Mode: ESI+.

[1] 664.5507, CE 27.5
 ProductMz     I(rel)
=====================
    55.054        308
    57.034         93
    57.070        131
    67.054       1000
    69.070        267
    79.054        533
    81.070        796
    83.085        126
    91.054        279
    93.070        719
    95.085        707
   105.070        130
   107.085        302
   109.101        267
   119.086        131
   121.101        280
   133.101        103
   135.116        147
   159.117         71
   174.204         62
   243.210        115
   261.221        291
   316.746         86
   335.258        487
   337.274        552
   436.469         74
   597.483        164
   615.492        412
Ion formula probably C40H74NO6+.
Peak formulas, by exact mass: 55.054 C4H7+; 57.034 C3H5O+; 57.070 C4H9+; 67.054 C5H7+; 69.070 C5H9+; 79.054 C6H7+; 81.070 C6H9+; 83.085 C6H11+; 91.054 C7H7+; 93.070 C7H9+; 95.085 C7H11+; 105.070 C8H9+; 107.085 C8H11+; 109.101 C8H13+; 119.086 C9H11+; 121.101 C9H13+; 133.101 C10H13+; 135.116 C10H15+; 159.117 C12H15+; 243.210 C18H27+; 261.221 C18H29O+; 335.258 C21H35O3+; 337.274 C21H37O3+

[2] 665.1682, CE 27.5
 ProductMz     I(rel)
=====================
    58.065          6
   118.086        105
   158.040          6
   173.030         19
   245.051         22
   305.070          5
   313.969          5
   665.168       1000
Fragments with one fitting formula: 118.086 C5H12NO2+, 58.065 C3H8N+.

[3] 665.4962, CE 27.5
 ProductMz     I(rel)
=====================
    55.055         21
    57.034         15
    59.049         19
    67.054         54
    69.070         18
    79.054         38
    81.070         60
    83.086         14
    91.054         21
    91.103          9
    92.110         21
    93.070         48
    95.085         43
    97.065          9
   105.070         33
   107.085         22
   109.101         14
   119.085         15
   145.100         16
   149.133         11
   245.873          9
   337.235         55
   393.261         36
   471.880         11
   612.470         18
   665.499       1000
Ion formula probably C37H70NaO8+. The call may need more than this one scan. Confidence 0.53.
Peak formulas, by exact mass: 55.055 C4H7+; 57.034 C3H5O+; 59.049 C3H7O+; 67.054 C5H7+; 69.070 C5H9+; 79.054 C6H7+; 81.070 C6H9+; 83.086 C6H11+; 91.054 C7H7+; 93.070 C7H9+; 95.085 C7H11+; 97.065 C6H9O+; 105.070 C8H9+; 107.085 C8H11+; 109.101 C8H13+; 119.085 C9H11+; 145.100 C11H13+; 149.133 C11H17+; 337.235 C18H34NaO4+; 393.261 C21H38NaO5+; 665.499 C37H70NaO8+ precursor

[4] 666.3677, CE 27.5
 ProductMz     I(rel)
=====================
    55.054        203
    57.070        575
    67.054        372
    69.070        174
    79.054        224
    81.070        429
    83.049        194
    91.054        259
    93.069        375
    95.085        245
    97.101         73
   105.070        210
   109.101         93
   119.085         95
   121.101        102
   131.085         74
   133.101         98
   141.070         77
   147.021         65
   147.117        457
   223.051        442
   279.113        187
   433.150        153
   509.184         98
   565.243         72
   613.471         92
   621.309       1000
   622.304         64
Precursor loses C2H7N to 621.309. Fragments with one fitting formula: 147.117 C11H15+, 141.070 C11H9+, 133.101 C10H13+, 131.085 C10H11+, 121.101 C9H13+, 119.085 C9H11+, 109.101 C8H13+, 105.070 C8H9+, 97.101 C7H13+, 95.085 C7H11+, 93.069 C7H9+, 91.054 C7H7+, 83.049 C5H7O+, 81.070 C6H9+, 79.054 C6H7+, 69.070 C5H9+, 67.054 C5H7+, 57.070 C4H9+, 55.054 C4H7+. Commonly read as 91.054 (benzyl or tropylium), though other structures fit.

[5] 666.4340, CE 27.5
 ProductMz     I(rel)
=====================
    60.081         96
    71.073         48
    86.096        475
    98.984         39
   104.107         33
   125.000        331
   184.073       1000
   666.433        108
A weak lead: PC 25:1;O2, C33H64NO10P, [M+H]+. Confidence 0.70.
Peak formulas, by exact mass: 60.081 C3H10N+; 86.096 C5H12N+; 125.000 C2H6O4P+; 184.073 C5H15NO4P+; 666.433 C33H65NO10P+ precursor

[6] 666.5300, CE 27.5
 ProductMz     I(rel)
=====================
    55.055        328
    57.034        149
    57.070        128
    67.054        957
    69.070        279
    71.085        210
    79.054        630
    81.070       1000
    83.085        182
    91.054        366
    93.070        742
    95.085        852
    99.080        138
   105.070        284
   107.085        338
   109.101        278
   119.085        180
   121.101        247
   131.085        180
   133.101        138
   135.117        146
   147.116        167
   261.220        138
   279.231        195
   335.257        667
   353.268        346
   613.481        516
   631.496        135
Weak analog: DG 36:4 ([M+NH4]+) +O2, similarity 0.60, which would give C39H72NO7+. Formula candidates: C39H72NO7+ (score 0.89, explains 100%). If C39H72NO7+: peaks explained: 613.481 C39H65O5+, 353.268 C21H37O4+, 335.257 C21H35O3+, 279.231 C18H31O2+, 261.220 C18H29O+, 147.116 C11H15+, 135.117 C10H15+, 133.101 C10H13+, 131.085 C10H11+, 121.101 C9H13+, 119.085 C9H11+, 109.101 C8H13+, 107.085 C8H11+, 105.070 C8H9+, 99.080 C6H11O+, 95.085 C7H11+, 93.070 C7H9+, 91.054 C7H7+, 83.085 C6H11+, 81.070 C6H9+, 79.054 C6H7+, 71.085 C5H11+, 69.070 C5H9+, 67.054 C5H7+, 57.070 C4H9+, 57.034 C3H5O+, 55.055 C4H7+.

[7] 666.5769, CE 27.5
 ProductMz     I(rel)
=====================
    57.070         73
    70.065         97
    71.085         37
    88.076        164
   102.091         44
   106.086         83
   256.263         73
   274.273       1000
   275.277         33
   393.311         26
Formula candidates: C39H76N3O5+ (score 0.55, explains 94%). If C39H76N3O5+: fragments: 274.273 C16H36NO2+, 256.263 C16H34NO+, 106.086 C4H12NO2+, 102.091 C5H12NO+, 88.076 C4H10NO+, 70.065 C4H8N+, 57.070 C4H9+.

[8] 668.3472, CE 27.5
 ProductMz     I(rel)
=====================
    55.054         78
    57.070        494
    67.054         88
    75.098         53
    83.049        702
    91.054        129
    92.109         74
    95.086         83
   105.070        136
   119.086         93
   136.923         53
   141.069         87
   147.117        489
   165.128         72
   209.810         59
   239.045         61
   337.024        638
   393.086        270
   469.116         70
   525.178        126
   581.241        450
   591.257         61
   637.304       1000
Formula candidates: C34H54NO10S+ (score 0.11, explains 94%). Precursor loses CH5N to 637.304. Fragments with one fitting formula: 165.128 C11H17O+, 147.117 C11H15+, 141.069 C11H9+, 119.086 C9H11+, 105.070 C8H9+, 95.086 C7H11+, 91.054 C7H7+, 83.049 C5H7O+, 67.054 C5H7+, 57.070 C4H9+, 55.054 C4H7+.

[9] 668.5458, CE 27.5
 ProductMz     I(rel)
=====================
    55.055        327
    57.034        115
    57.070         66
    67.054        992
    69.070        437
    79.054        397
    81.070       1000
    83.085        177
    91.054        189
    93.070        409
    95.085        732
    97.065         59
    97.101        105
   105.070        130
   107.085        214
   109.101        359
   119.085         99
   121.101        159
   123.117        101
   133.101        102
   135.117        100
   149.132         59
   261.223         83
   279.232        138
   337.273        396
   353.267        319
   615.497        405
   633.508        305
Ion formula probably C39H74NO7+.
Peak formulas, by exact mass: 55.055 C4H7+; 57.034 C3H5O+; 57.070 C4H9+; 67.054 C5H7+; 69.070 C5H9+; 79.054 C6H7+; 81.070 C6H9+; 83.085 C6H11+; 91.054 C7H7+; 93.070 C7H9+; 95.085 C7H11+; 97.065 C6H9O+; 97.101 C7H13+; 105.070 C8H9+; 107.085 C8H11+; 109.101 C8H13+; 119.085 C9H11+; 121.101 C9H13+; 123.117 C9H15+; 133.101 C10H13+; 135.117 C10H15+; 149.132 C11H17+; 279.232 C18H31O2+; 337.273 C21H37O3+; 353.267 C21H37O4+; 615.497 C39H67O5+; 633.508 C39H69O6+

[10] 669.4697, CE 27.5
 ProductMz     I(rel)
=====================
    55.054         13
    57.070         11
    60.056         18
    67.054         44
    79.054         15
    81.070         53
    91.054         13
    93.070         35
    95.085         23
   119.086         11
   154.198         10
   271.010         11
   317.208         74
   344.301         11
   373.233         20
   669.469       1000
Ion formula probably C39H66NaO7+. The call may need more than this one scan. Confidence 0.53.
Peak formulas, by exact mass: 55.054 C4H7+; 57.070 C4H9+; 67.054 C5H7+; 79.054 C6H7+; 81.070 C6H9+; 91.054 C7H7+; 93.070 C7H9+; 95.085 C7H11+; 119.086 C9H11+; 317.208 C18H30NaO3+; 373.233 C21H34NaO4+; 669.469 C39H66NaO7+ precursor

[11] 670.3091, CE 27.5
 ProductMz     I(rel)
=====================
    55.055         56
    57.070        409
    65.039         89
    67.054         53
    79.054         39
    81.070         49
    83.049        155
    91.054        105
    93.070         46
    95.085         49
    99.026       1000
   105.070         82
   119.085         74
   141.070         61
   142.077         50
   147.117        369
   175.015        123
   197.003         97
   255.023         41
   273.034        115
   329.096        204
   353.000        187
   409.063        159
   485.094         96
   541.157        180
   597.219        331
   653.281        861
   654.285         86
Precursor loses NH3 to 653.281. Fragments with one fitting formula: 147.117 C11H15+, 141.070 C11H9+, 119.085 C9H11+, 105.070 C8H9+, 91.054 C7H7+, 83.049 C5H7O+, 67.054 C5H7+, 65.039 C5H5+, 57.070 C4H9+, 55.055 C4H7+.

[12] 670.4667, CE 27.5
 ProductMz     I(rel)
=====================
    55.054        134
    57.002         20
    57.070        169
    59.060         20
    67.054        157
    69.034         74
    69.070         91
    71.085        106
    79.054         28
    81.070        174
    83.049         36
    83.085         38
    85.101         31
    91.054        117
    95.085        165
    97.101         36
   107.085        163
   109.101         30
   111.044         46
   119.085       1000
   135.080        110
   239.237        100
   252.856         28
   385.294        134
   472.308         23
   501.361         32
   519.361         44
C40H64NO7+; most likely C40H60O7 as [M+NH4]+. No structure assigned. Confidence 0.79.
Peak formulas, by exact mass: 55.054 C4H7+; 57.070 C4H9+; 67.054 C5H7+; 69.034 C4H5O+; 69.070 C5H9+; 71.085 C5H11+; 81.070 C6H9+; 91.054 C7H7+; 95.085 C7H11+; 107.085 C8H11+; 111.044 C6H7O2+; 119.085 C9H11+; 135.080 C9H11O+; 239.237 C16H31O+; 385.294 C22H41O5+

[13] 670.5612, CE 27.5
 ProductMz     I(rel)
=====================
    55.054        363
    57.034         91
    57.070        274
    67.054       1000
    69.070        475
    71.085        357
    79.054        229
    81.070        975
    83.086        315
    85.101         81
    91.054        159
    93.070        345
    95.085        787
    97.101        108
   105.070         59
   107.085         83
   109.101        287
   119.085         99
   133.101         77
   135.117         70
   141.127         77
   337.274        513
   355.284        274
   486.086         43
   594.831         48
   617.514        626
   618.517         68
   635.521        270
C39H76NO7+; most likely C39H72O7 as [M+NH4]+. No structure assigned. Confidence 0.96.
Peak formulas, by exact mass: 55.054 C4H7+; 57.034 C3H5O+; 57.070 C4H9+; 67.054 C5H7+; 69.070 C5H9+; 71.085 C5H11+; 79.054 C6H7+; 81.070 C6H9+; 83.086 C6H11+; 85.101 C6H13+; 91.054 C7H7+; 93.070 C7H9+; 95.085 C7H11+; 97.101 C7H13+; 105.070 C8H9+; 107.085 C8H11+; 109.101 C8H13+; 119.085 C9H11+; 133.101 C10H13+; 135.117 C10H15+; 141.127 C9H17O+; 337.274 C21H37O3+; 355.284 C21H39O4+; 617.514 C39H69O5+

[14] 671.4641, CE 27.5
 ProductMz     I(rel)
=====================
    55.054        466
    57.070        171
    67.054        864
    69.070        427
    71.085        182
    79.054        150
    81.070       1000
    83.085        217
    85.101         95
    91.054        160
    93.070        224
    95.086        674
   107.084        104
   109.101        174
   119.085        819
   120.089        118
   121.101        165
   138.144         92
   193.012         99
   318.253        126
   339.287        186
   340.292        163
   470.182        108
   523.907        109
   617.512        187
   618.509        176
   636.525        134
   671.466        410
A weak lead: PA 34:3, C37H67O8P, [M+H]+. Confidence 0.56.
Peak formulas, by exact mass: 55.054 C4H7+; 57.070 C4H9+; 67.054 C5H7+; 69.070 C5H9+; 71.085 C5H11+; 79.054 C6H7+; 81.070 C6H9+; 83.085 C6H11+; 85.101 C6H13+; 91.054 C7H7+; 93.070 C7H9+; 95.086 C7H11+; 107.084 C8H11+; 109.101 C8H13+; 119.085 C9H11+; 121.101 C9H13+; 671.466 C37H68O8P+ precursor

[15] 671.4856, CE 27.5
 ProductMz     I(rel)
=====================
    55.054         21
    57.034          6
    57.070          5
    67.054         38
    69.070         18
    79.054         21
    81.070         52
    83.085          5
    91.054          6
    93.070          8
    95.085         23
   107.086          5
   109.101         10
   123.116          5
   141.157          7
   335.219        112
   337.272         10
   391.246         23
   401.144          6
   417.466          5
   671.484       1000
Ion formula probably C39H68NaO7+.
Peak formulas, by exact mass: 55.054 C4H7+; 57.034 C3H5O+; 57.070 C4H9+; 67.054 C5H7+; 69.070 C5H9+; 79.054 C6H7+; 81.070 C6H9+; 83.085 C6H11+; 91.054 C7H7+; 93.070 C7H9+; 95.085 C7H11+; 107.086 C8H11+; 109.101 C8H13+; 123.116 C9H15+; 335.219 C18H32NaO4+; 337.272 C21H37O3+; 391.246 C23H35O5+; 671.484 C39H68NaO7+ precursor

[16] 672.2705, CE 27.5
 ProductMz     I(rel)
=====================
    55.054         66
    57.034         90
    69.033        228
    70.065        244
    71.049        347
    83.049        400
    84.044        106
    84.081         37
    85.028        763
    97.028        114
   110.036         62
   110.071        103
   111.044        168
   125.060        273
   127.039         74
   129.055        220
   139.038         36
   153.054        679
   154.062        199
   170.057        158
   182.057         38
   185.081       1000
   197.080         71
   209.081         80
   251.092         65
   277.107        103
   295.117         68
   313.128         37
Ion formula probably C27H46NO18+. Confidence 0.85.
Peak formulas, by exact mass: 55.054 C4H7+; 57.034 C3H5O+; 69.033 C4H5O+; 71.049 C4H7O+; 83.049 C5H7O+; 85.028 C4H5O2+; 97.028 C5H5O2+; 111.044 C6H7O2+; 125.060 C7H9O2+; 127.039 C6H7O3+; 129.055 C6H9O3+; 153.054 C8H9O3+; 154.062 C8H10O3+•; 170.057 C8H10O4+•; 185.081 C9H13O4+; 197.080 C10H13O4+; 209.081 C11H13O4+; 251.092 C13H15O5+; 277.107 C15H17O5+; 295.117 C15H19O6+

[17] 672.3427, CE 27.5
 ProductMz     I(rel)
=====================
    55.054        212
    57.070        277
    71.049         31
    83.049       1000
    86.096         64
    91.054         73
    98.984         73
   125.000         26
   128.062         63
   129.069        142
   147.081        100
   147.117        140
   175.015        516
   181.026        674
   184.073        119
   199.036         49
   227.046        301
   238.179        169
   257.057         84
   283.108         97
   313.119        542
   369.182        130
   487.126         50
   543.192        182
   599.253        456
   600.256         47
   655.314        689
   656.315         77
C33H56NO9P2+; most likely C33H52O9P2 as [M+NH4]+. No structure assigned. Confidence 0.71.
Peak formulas, by exact mass: 55.054 C4H7+; 57.070 C4H9+; 83.049 C5H7O+; 91.054 C7H7+; 98.984 H4O4P+; 129.069 C10H9+; 147.081 C10H11O+; 147.117 C11H15+; 175.015 C6H8O4P+; 181.026 C5H10O5P+; 184.073 C5H15NO4P+; 199.036 C5H12O6P+; 227.046 C10H12O4P+; 238.179 C14H24NO2+; 257.057 C11H14O5P+; 313.119 C15H22O5P+; 369.182 C19H30O5P+; 487.126 C21H29O9P2+; 543.192 C25H37O9P2+; 599.253 C29H45O9P2+; 655.314 C33H53O9P2+
Possible structures for C33H52O9P2 [M+NH4]+ (probability): CC(C)(C)c1ccc(OP(=O)(O)OCC2(CO)COP(=O)(Oc3ccc(C(C)(C)C)cc3C(C)(C)C)OC2)c(C(C)(C)C)c1 (in silico) 0.13; none of these 0.87

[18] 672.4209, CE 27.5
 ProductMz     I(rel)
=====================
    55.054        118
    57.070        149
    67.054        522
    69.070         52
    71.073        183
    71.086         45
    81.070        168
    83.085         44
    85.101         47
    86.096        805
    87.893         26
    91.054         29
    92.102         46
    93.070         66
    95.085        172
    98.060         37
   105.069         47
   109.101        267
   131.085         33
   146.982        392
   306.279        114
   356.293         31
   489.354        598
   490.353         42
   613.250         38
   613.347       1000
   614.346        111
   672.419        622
C33H64NNaO9P+; most likely C33H64NO9P as [M+Na]+. No structure assigned. Confidence 0.97.
Peak formulas, by exact mass: 55.054 C4H7+; 57.070 C4H9+; 67.054 C5H7+; 69.070 C5H9+; 71.086 C5H11+; 81.070 C6H9+; 83.085 C6H11+; 85.101 C6H13+; 86.096 C5H12N+; 93.070 C7H9+; 95.085 C7H11+; 105.069 C8H9+; 109.101 C8H13+; 146.982 C2H5NaO4P+; 306.279 C20H36NO+; 489.354 C28H50NaO5+; 613.347 C30H55NaO9P+; 672.419 C33H64NNaO9P+ precursor

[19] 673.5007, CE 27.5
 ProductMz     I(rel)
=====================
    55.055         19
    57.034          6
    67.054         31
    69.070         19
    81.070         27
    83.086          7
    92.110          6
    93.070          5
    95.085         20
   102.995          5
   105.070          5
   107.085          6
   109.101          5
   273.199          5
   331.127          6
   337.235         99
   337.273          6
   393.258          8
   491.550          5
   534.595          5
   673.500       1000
Ion formula probably C39H70NaO7+.
Peak formulas, by exact mass: 55.055 C4H7+; 57.034 C3H5O+; 67.054 C5H7+; 69.070 C5H9+; 81.070 C6H9+; 83.086 C6H11+; 93.070 C7H9+; 95.085 C7H11+; 105.070 C8H9+; 107.085 C8H11+; 109.101 C8H13+; 337.235 C18H34NaO4+; 337.273 C21H37O3+; 673.500 C39H70NaO7+ precursor

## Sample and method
Source given for the study: Triticum aestivum
Instrument: Q Exactive
Dataset: Reference metabolome of Triticum aestivum, several tissues, redundant spectra removed
